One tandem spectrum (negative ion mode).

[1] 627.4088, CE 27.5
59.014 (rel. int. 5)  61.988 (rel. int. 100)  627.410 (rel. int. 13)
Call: Unknown.

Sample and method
Organism listed for the study: Selaginella moellendorffii
MS platform: Q Exactive
Project: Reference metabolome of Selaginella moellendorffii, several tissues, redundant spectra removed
